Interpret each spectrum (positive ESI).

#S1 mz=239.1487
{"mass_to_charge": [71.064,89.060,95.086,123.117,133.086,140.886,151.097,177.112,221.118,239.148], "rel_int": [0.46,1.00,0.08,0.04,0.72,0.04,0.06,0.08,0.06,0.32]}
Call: Likely pentaethylene glycol, OCCOCCOCCOCCOCCO (C10H22O6, [M+H]+). It comes off at 1619 s.
Possible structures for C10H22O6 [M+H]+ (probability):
pentaethylene glycol, OCCOCCOCCOCCOCCO (0.72)
not listed (0.28)
Peaks:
89.060 = C4H9O2+ (piece *CCOCCO)
95.086 = C7H11+
123.117 = C9H15+
133.086 = C6H13O3+ (piece *CCOCCOCCO)
151.097 = C6H15O4+ (piece *OCCOCCOCCO)
177.112 = C8H17O4+ (piece *CCOCCOCCOCCO)
239.148 = C10H23O6+ (precursor)

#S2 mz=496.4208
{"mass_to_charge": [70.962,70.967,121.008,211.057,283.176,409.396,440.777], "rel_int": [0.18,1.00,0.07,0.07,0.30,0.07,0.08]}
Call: Ion formula probably C26H58NO7+. Much of the strong signal is not assigned to this ion. It comes off at 1629 s.

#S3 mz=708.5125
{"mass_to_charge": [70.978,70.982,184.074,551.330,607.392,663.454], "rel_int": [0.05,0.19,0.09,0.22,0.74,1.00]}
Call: Mass differences fit C2H7N to 663.454. Ranked ion formulas (unconfirmed): C44H71NO4P+ (score 0.11, explains 67%). It comes off at 1678 s.

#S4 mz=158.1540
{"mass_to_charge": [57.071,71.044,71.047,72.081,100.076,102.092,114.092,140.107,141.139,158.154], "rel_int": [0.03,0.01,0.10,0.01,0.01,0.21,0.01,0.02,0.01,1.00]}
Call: Ion C9H20NO+, likely [M+H]+ of C9H19NO; structure open. It comes off at 1684 s.
Peaks:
57.071 = C4H9+
72.081 = C4H10N+ (C5H10O lost)
100.076 = C5H10NO+ (C4H10 lost)
102.092 = C5H12NO+ (C4H8 lost)
114.092 = C6H12NO+ (C3H8 lost)
158.154 = C9H20NO+ (precursor)

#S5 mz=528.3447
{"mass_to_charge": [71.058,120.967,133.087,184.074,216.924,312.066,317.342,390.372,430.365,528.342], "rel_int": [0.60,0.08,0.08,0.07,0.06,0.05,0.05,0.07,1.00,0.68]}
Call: Likely the lipid CerP 26:1;O2 (C26H52NO6P, [M+Na]+). A better scan would help confirm this. It comes off at 1696 s.
Peaks:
390.372 = C24H49NNaO+
430.365 = C26H49NNaO2+ (H3PO4 lost)
528.342 = C26H52NNaO6P+ (precursor)

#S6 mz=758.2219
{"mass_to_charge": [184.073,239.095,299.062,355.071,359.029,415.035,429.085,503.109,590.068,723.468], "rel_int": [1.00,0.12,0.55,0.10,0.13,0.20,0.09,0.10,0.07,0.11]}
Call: Likely siloxane background ion. A better scan would help confirm this. It comes off at 1697 s.

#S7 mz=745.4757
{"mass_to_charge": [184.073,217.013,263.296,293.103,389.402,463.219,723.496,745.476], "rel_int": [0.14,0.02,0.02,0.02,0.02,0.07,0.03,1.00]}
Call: Ranked ion formulas (unconfirmed): C38H70N2O10P+ (score 0.27, explains 77%). It comes off at 1702 s.

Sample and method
Sample origin: Mus musculus
Acquired on: Q Exactive
Study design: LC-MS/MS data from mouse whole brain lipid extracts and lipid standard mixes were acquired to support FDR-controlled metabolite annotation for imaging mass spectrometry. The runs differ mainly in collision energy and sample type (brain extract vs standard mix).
Genotype: wild type
Extract: chloroform lipid extract, 3x diluted
Material: whole brain
Study: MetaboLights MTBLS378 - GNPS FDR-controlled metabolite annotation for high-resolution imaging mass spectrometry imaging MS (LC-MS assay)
